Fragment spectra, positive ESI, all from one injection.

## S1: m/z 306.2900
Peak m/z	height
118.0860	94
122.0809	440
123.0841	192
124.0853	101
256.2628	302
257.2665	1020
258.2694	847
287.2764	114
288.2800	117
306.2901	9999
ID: Losses from the precursor: H2O to 288.2800. Retention time: 791 s.

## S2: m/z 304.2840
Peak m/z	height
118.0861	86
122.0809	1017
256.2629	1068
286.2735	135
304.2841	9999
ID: Losses from the precursor: H2O to 286.2735. [M+H]+ of C17H37NO3; a weak lead is N,N-bis(2-hydroxyethyl)tridecan-1-amine oxide, CCCCCCCCCCCCC[N+]([O-])(CCO)CCO or something close to it. Likely class: Organonitrogen compounds. Retention time: 824 s.
Ranked candidates for C17H37NO3 [M+H]+: 0.39 N,N-bis(2-hydroxyethyl)tridecan-1-amine oxide, CCCCCCCCCCCCC[N+]([O-])(CCO)CCO; 0.61 something else

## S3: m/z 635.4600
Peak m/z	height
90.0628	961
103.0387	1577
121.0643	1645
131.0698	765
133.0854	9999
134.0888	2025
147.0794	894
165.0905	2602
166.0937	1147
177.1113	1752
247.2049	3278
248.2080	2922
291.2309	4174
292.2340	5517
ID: Small ions: 103.0387 C4H7O3+. Formula candidates: C36H63N2O7+ 0.26. Retention time: 883 s.

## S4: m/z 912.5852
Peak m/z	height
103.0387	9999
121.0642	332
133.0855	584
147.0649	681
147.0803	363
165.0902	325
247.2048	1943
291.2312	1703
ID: Ion C45H86NO17+, likely [M+NH4]+ of C45H82O17; structure open. Retention time: 886 s.
Ranked candidates for C45H82O17 [M+NH4]+: 0.19 CCCCCCCCCc1ccc(OCCOCCOCCOCCOCCOCCOCCOCCOCCOCCOCCOCCOCCOCCOCC(=O)O)cc1 (in silico); 0.05 CCC(C)CCC(CC)c1ccc(OCCOCCOCCOCCOCCOCCOCCOCCOCCOCCOCCOCCOCCOCCOCC(=O)O)cc1; 0.76 something else

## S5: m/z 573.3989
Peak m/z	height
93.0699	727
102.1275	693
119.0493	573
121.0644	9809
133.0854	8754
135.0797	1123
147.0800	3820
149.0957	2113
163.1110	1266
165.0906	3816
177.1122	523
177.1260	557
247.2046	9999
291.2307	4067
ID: [M+H]+ of C31H56O9; best candidate, uncertain: CCCCCCCCCc1ccc(OCCOCCOCCOCCOCCOCCOCCOCCO)cc1. Likely class: Phenol ethers. Retention time: 886 s.
Ranked candidates for C31H56O9 [M+H]+: 0.53 CCCCCCCCCc1ccc(OCCOCCOCCOCCOCCOCCOCCOCCO)cc1; 0.03 CCCCCCC(C)(C)c1ccc(OCCOCCOCCOCCOCCOCCOCCOCCO)cc1; 0.03 CCC(C)CCC(CC)c1ccc(OCCOCCOCCOCCOCCOCCOCCOCCO)cc1; 0.41 something else

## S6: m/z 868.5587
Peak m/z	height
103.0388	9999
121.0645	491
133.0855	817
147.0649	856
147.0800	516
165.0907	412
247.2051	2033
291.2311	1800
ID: Likely CCCCCCCCCc1ccc(OCCOCCOCCOCCOCCOCCOCCOCCOCCOCCOCCOCCOCCOCC(=O)O)cc1 (C43H78O16, [M+NH4]+). Retention time: 890 s.
Ranked candidates for C43H78O16 [M+NH4]+: 0.75 CCCCCCCCCc1ccc(OCCOCCOCCOCCOCCOCCOCCOCCOCCOCCOCCOCCOCCOCC(=O)O)cc1; 0.05 CCC(C)CCC(CC)c1ccc(OCCOCCOCCOCCOCCOCCOCCOCCOCCOCCOCCOCCOCCOCC(=O)O)cc1; 0.20 something else

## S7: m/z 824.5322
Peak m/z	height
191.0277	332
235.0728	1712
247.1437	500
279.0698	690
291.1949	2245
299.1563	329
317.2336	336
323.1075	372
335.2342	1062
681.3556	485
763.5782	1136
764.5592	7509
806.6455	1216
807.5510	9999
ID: Composition C41H78NO15+; not identified further. A better scan would help confirm this. Some main peaks are unassigned, so the spectrum may be mixed. Retention time: 898 s.

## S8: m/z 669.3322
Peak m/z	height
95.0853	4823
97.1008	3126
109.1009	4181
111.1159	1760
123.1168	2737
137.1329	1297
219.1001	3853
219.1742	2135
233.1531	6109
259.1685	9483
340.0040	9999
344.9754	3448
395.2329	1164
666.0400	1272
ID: Small ions: 137.1329 C10H17+, 123.1168 C9H15+, 111.1159 C8H15+, 109.1009 C8H13+, 97.1008 C7H13+, 95.0853 C7H11+. Formula candidates: C34H50N2NaO10+ 0.08. Retention time: 899 s.

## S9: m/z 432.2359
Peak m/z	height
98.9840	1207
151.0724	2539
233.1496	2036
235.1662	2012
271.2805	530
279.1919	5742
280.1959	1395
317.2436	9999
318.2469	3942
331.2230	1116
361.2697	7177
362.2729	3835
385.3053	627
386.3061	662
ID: Ion formula probably C24H34NO6+. A better scan would help confirm this. Some main peaks are unassigned, so the spectrum may be mixed. Retention time: 945 s.

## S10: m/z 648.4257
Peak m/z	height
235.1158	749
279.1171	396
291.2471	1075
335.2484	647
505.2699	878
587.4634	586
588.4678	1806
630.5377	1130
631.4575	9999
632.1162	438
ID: Composition C33H62NO11+; not identified further. A better scan would help confirm this. Some main peaks are unassigned, so the spectrum may be mixed. Retention time: 950 s.

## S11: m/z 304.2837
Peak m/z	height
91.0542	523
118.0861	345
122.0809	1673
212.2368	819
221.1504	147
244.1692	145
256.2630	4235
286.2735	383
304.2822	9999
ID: [M+H]+ of C17H37NO3; a weak lead is N,N-bis(2-hydroxyethyl)tridecan-1-amine oxide, CCCCCCCCCCCCC[N+]([O-])(CCO)CCO or something close to it. Likely class: Organonitrogen compounds. Retention time: 951 s.
Ranked candidates for C17H37NO3 [M+H]+: 0.38 N,N-bis(2-hydroxyethyl)tridecan-1-amine oxide, CCCCCCCCCCCCC[N+]([O-])(CCO)CCO; 0.62 something else

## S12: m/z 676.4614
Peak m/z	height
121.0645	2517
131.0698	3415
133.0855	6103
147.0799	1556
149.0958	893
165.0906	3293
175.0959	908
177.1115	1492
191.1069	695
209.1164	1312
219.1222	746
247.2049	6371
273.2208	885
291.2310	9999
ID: [M+NH4]+ of C35H62O11; a weak lead is CCCCCCCCCc1ccc(OCCOCCOCCOCCOCCOCCOCCOCCOCCOCC=O)cc1 or something close to it. Likely class: Phenol ethers. Retention time: 952 s.
Ranked candidates for C35H62O11 [M+NH4]+: 0.30 CCCCCCCCCc1ccc(OCCOCCOCCOCCOCCOCCOCCOCCOCCC(=O)OC)cc1; 0.16 CCCCCCCCCc1ccc(OCCOCCOCCOCCOCCOCCOCCOCCOCCOC(C)=O)cc1; 0.05 CCCCCCCCCc1ccc(OCCOCCOCCOCCOCCOCCOCCOCCOCCOCC=O)cc1; 0.49 something else

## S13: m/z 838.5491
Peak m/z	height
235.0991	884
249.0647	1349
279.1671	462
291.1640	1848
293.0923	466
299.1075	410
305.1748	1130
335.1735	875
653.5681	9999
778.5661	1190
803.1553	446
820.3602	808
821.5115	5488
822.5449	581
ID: [M+NH4]+ of C42H76O15; a weak lead is CCCCCCCCCc1ccc(OCCOCCOCCOCCOCCOCCOCCOCCOCCOCCOCCOCCOCC(=O)OC)cc1 or something close to it. A better scan would help confirm this. Retention time: 954 s.
Ranked candidates for C42H76O15 [M+NH4]+: 0.28 CCCCCCCCCc1ccc(OCCOCCOCCOCCOCCOCCOCCOCCOCCOCCOCCOCCOCC(=O)OC)cc1; 0.13 CCCCCCCCCc1ccc(OCCOCCOCCOCCOCCOCCOCCOCCOCCOCCOCCOCCOCCC(=O)O)cc1; 0.59 something else

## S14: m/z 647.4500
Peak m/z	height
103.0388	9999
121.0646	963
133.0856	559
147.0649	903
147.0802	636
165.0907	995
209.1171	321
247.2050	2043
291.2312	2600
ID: Small ions: 133.0856 C6H13O3+, 121.0646 C8H9O+, 103.0388 C4H7O3+. Formula candidates: C38H63O8+ 0.83. If right, neutral C38H62O8, [M+H]+. Retention time: 958 s.

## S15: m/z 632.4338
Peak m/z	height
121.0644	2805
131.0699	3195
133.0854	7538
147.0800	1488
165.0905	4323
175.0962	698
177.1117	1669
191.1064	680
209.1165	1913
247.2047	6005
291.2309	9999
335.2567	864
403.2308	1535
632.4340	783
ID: Ion C33H62NO10+, likely [M+NH4]+ of C33H58O10; structure open. Retention time: 963 s.
Ranked candidates for C33H58O10 [M+NH4]+: 0.48 CCCCCCCCCc1ccc(OCCOCCOCCOCCOCCOCCOCCOCCC(=O)OC)cc1; 0.07 CCCCCCCCCc1ccc(OCCOCCOCCOCCOCCOCCOCCOCCOCC=O)cc1; 0.04 CCCCCCCCCc1ccc(OCCOCCOCCOCCOCCOCCOCCOCCOC(C)=O)cc1; 0.41 something else

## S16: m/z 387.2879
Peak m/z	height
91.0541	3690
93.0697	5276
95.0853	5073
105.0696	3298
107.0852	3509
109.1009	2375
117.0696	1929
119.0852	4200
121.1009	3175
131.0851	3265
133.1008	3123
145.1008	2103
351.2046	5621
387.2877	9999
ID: Composition C25H39O3+; not identified further. Retention time: 970 s.

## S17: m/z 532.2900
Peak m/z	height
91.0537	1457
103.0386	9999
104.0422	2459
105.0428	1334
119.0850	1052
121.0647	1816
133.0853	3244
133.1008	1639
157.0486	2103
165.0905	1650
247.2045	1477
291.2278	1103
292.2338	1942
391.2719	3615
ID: Losses from the precursor: C2H8NO4P to 391.2719. Small ions: 133.1008 C10H13+, 121.0647 C8H9O+, 119.0850 C9H11+, 103.0386 C4H7O3+, 91.0537 C7H7+. Retention time: 972 s.

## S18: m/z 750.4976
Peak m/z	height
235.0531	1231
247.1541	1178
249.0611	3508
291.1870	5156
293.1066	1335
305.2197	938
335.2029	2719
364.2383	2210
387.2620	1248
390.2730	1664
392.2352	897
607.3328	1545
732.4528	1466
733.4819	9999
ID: Composition C38H72NO13+; not identified further. A better scan would help confirm this. Retention time: 975 s.

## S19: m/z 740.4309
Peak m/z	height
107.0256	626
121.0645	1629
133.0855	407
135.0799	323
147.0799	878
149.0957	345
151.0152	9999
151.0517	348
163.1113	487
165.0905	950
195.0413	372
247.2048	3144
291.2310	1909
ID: Formula candidates: C35H67NO13P+ 0.22. Retention time: 976 s.

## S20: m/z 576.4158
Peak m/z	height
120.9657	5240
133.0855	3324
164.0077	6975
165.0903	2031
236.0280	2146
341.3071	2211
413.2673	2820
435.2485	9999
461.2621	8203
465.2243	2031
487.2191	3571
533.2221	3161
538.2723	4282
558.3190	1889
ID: No confident match or formula. Retention time: 977 s.

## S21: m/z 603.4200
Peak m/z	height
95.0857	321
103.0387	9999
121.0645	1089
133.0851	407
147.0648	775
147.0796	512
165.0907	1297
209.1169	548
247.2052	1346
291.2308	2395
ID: Small ions: 121.0645 C8H9O+, 103.0387 C4H7O3+. Formula candidates: C31H59N2O9+ 0.19; C36H59O7+ 0.12. Retention time: 978 s.

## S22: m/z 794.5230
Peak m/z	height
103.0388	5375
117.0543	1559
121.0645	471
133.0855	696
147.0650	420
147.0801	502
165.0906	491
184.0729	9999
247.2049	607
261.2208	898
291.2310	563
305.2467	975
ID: Small ions: 117.0543 C5H9O3+, 103.0388 C4H7O3+. Retention time: 978 s.

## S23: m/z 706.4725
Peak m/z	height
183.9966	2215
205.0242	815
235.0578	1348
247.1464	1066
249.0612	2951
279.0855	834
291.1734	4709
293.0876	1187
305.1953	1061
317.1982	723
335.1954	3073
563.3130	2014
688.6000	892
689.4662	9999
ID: Ion formula probably C36H68NO12+. A better scan would help confirm this. Retention time: 991 s.

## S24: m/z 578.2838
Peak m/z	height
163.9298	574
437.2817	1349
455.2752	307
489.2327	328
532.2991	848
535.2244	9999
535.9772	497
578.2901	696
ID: Composition C28H46NNaO8P+; not identified further. A better scan would help confirm this. Some main peaks are unassigned, so the spectrum may be mixed. Retention time: 1001 s.

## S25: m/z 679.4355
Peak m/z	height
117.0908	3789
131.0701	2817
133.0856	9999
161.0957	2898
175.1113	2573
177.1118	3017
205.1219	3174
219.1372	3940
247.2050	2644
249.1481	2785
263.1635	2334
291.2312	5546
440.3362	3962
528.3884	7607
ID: Small ions: 133.0856 C6H13O3+, 131.0701 C6H11O3+, 117.0908 C6H13O2+. Formula candidates: C33H63N2O12+ 0.10. Retention time: 1003 s.

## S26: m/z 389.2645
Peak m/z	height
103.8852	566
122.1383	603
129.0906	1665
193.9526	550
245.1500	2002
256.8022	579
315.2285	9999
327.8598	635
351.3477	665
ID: Formula candidates: C22H38NaO4+ 0.11. Retention time: 1085 s.

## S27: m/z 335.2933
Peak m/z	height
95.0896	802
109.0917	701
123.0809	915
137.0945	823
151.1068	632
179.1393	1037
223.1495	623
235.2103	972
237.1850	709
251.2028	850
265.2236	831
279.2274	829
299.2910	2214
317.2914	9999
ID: Ion formula probably C22H39O2+. Some main peaks are unassigned, so the spectrum may be mixed. Retention time: 1125 s.

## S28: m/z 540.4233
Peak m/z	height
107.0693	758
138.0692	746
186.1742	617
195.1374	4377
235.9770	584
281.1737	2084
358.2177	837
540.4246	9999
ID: Ion formula probably C31H58NO6+. A better scan would help confirm this. Retention time: 1223 s.

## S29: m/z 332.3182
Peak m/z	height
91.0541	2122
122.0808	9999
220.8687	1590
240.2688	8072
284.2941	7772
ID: Small ions: 122.0808 C4H12NO3+, 91.0541 C7H7+. Retention time: 1224 s.

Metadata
Sample origin: Homo sapiens
Mass spectrometer: LTQ Orbitrap Velos
Preparation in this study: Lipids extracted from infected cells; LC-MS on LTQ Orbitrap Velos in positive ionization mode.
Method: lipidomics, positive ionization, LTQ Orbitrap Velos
Dose: MOI 5
Time: 60 h post-infection
Strain: 2B4
Material: cells
Treatment: icSARS-CoV infection
Study: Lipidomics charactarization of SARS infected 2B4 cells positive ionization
